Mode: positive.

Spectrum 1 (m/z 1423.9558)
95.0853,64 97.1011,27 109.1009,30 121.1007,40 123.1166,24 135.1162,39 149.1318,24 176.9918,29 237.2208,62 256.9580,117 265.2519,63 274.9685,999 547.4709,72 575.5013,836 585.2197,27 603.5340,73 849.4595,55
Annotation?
Tentatively the lipid CL 68:4 (C77H142O17P2, [M+Na]+). (p = 0.53). RT = 66.4 min.
Peaks:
- 274.9685 C3H10NaO9P2+
- 265.2519 C18H33O+
- 256.9580 C3H8NaO8P2+
- 237.2208 C16H29O+
- 95.0853 C7H11+

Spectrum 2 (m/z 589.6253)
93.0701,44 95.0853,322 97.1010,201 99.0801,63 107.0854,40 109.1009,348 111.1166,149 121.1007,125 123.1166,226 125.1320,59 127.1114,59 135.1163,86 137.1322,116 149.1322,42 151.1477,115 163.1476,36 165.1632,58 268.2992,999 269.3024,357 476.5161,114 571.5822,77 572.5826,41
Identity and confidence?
Low-mass fragments fit 165.1632 C12H21+, 151.1477 C11H19+, 137.1322 C10H17+, 135.1163 C10H15+, 125.1320 C9H17+, 123.1166 C9H15+, 121.1007 C9H13+, 111.1166 C8H15+, 109.1009 C8H13+, 97.1010 C7H13+, 95.0853 C7H11+. RT = 66.4 min

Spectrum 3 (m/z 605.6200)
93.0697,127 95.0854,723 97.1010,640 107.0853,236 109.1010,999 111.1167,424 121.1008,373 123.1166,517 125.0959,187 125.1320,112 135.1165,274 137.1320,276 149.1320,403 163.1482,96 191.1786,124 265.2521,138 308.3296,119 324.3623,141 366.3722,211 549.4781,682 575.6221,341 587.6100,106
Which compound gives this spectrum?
Tentative composition C41H81O2+. This scan alone may not settle the call. (p = 0.73). RT = 66.4 min.
Peaks:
- 587.6100 C41H79O+ (loss of H2O)
- 265.2521 C18H33O+
- 191.1786 C14H23+
- 163.1482 C12H19+
- 149.1320 C11H17+
- 137.1320 C10H17+
- 135.1165 C10H15+
- 125.1320 C9H17+
- 125.0959 C8H13O+
- 123.1166 C9H15+
- 121.1008 C9H13+
- 111.1167 C8H15+
- 109.1010 C8H13+
- 107.0853 C8H11+
- 97.1010 C7H13+
- 95.0854 C7H11+
- 93.0697 C7H9+

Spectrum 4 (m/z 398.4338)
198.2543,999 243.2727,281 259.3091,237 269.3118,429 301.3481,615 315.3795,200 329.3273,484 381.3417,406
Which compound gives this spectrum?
The ion is C26H56NO+. This scan alone may not settle the call. Some main peaks are unassigned, so the spectrum may be mixed. RT = 66.5 min

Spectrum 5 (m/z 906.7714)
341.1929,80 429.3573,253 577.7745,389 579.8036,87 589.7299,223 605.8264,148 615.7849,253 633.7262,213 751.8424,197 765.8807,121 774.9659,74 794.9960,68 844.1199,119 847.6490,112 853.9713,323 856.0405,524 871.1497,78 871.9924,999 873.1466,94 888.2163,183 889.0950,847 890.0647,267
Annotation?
Reads as siloxane background ion. This scan alone may not settle the call. (p = 0.93). RT = 66.5 min

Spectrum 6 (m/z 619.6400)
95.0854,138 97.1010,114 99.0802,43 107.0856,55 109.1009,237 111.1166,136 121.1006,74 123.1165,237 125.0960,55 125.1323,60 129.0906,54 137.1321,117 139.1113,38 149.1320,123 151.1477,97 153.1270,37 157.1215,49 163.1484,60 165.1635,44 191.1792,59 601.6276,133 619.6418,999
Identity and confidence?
Ion C42H83O2+, likely [M+H]+ of C42H82O2; structure open. (p = 0.86). RT = 66.5 min.
Peaks:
- 619.6418 precursor
- 601.6276 C42H81O+ (loss of H2O)
- 191.1792 C14H23+
- 165.1635 C12H21+
- 163.1484 C12H19+
- 157.1215 C9H17O2+
- 153.1270 C10H17O+
- 151.1477 C11H19+
- 149.1320 C11H17+
- 139.1113 C9H15O+
- 137.1321 C10H17+
- 129.0906 C7H13O2+
- 125.1323 C9H17+
- 125.0960 C8H13O+
- 123.1165 C9H15+
- 121.1006 C9H13+
- 111.1166 C8H15+
- 109.1009 C8H13+
- 107.0856 C8H11+
- 99.0802 C6H11O+
- 97.1010 C7H13+
- 95.0854 C7H11+

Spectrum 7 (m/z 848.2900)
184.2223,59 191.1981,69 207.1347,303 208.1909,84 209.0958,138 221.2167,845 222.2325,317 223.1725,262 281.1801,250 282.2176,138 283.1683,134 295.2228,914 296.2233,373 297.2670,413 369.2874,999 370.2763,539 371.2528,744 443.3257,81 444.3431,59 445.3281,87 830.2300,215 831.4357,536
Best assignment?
Reads as siloxane background ion. This scan alone may not settle the call. (p = 0.93). RT = 66.7 min

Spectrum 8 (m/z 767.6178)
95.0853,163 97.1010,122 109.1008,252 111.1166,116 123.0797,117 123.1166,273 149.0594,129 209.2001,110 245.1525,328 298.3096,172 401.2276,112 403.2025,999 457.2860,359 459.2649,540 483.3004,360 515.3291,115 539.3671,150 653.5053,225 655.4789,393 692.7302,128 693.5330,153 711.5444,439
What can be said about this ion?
Low-mass fragments fit 123.1166 C9H15+, 111.1166 C8H15+, 109.1008 C8H13+, 97.1010 C7H13+, 95.0853 C7H11+. RT = 66.8 min

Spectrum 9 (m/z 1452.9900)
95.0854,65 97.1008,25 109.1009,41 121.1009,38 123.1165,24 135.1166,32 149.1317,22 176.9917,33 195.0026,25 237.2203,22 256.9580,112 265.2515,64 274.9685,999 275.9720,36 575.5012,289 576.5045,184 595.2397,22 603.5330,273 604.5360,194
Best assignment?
Tentative composition C79H146NaO17P2+. Likely class: Glycerophospholipids. What was isolated is the M+1 isotope of that ion. (p = 0.77). RT = 66.8 min

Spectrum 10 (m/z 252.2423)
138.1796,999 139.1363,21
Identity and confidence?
The ion is C15H30N3+. This scan alone may not settle the call. Some main peaks are unassigned, so the spectrum may be mixed. RT = 66.9 min

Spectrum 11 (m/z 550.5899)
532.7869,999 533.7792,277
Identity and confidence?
Tentative composition C37H76NO+. RT = 66.9 min

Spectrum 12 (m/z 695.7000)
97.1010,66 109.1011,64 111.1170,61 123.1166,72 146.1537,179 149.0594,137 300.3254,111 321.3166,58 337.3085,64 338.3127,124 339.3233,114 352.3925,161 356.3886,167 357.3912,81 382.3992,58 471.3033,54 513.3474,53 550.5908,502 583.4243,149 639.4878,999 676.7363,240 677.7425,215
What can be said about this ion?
Tentative composition C44H91N2O3+. Another ion of the same compound would help confirm this. RT = 66.9 min

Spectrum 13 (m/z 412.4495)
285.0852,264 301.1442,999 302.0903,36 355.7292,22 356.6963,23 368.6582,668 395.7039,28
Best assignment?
Tentative composition C27H58NO+. This scan alone may not settle the call. Some main peaks are unassigned, so the spectrum may be mixed. RT = 67.0 min

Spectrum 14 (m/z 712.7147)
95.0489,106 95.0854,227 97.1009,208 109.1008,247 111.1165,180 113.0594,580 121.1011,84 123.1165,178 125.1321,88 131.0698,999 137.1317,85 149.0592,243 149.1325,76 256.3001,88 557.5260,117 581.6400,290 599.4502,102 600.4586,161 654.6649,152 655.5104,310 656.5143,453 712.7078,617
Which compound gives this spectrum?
Low-mass fragments fit 149.1325 C11H17+, 137.1317 C10H17+, 125.1321 C9H17+, 123.1165 C9H15+, 121.1011 C9H13+, 111.1165 C8H15+, 109.1008 C8H13+, 97.1009 C7H13+, 95.0854 C7H11+. RT = 67.0 min

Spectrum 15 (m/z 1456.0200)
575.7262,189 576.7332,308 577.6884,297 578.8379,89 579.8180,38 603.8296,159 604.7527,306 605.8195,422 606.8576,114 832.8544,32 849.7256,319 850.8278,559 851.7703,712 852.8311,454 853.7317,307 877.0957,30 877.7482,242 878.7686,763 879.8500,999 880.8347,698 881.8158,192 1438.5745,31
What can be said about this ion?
Tentative composition C81H149O17P2+. Another ion of the same compound would help confirm this. Some main peaks are unassigned, so the spectrum may be mixed. RT = 67.1 min

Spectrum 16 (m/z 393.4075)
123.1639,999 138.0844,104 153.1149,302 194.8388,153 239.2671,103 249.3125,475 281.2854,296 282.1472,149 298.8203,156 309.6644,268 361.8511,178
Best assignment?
The ion is C27H53O+. This scan alone may not settle the call. Some main peaks are unassigned, so the spectrum may be mixed. RT = 67.1 min

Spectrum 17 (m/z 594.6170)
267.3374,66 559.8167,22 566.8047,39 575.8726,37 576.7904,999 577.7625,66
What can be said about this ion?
The ion is C39H80NO2+. This scan alone may not settle the call. RT = 67.1 min

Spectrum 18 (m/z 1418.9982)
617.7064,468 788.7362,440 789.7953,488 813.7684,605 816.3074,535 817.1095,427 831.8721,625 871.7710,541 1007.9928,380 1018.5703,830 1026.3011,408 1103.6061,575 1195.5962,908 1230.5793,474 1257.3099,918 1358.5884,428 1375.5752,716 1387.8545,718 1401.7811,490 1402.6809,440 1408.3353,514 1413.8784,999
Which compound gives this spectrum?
Tentative composition C77H146NO17P2+. This scan alone may not settle the call. Some main peaks are unassigned, so the spectrum may be mixed. RT = 67.3 min

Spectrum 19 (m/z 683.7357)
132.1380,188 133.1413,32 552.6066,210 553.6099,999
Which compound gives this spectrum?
Reads as inorganic or metal-containing ion. This scan alone may not settle the call. (p = 0.78). RT = 67.3 min

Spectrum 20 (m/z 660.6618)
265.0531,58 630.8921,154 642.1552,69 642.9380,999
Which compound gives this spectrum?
The ion is C44H86NO2+. This scan alone may not settle the call. Some main peaks are unassigned, so the spectrum may be mixed. RT = 67.4 min

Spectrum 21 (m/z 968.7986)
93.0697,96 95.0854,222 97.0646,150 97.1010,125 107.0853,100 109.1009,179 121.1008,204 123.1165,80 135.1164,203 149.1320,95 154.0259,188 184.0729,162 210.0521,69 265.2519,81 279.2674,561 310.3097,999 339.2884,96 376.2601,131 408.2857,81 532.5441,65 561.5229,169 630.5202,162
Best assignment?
Ion C57H111NO8P+, likely [M+H]+ of C57H110NO8P; structure open. (p = 0.76). RT = 67.5 min.
Peaks:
- 630.5202 C36H73NO5P+
- 561.5229 C37H69O3+
- 408.2857 C20H43NO5P+
- 339.2884 C21H39O3+
- 310.3097 C20H40NO+
- 279.2674 C19H35O+
- 265.2519 C18H33O+
- 210.0521 C6H13NO5P+
- 184.0729 C5H15NO4P+
- 154.0259 C3H9NO4P+
- 149.1320 C11H17+
- 135.1164 C10H15+
- 123.1165 C9H15+
- 121.1008 C9H13+
- 109.1009 C8H13+
- 107.0853 C8H11+
- 97.1010 C7H13+
- 97.0646 C6H9O+
- 95.0854 C7H11+
- 93.0697 C7H9+
Candidates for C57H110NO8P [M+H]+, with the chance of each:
- CCCCCCCCC=CCCCCCCCC(=O)OC(COC=CCCCCCCCCCCCCCC)COP(=O)(O)OCCNC(=O)CCCCCCCCCCCCCCCCC: 0.10
- something else: 0.90

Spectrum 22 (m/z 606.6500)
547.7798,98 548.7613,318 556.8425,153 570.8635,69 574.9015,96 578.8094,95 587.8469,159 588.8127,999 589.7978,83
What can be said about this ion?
Reads as inorganic or metal-containing ion. This scan alone may not settle the call. (p = 0.73). RT = 67.5 min

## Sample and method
Organism or sample type: Homo sapiens
MS platform: LTQ Orbitrap Velos
Sample metadata: time: 0 h; material: primary human airway epithelial cells; treatment: mock infection; method: lipidomics LC-MS/MS positive mode, HSS T3 column, LTQ Orbitrap Velos
Dataset: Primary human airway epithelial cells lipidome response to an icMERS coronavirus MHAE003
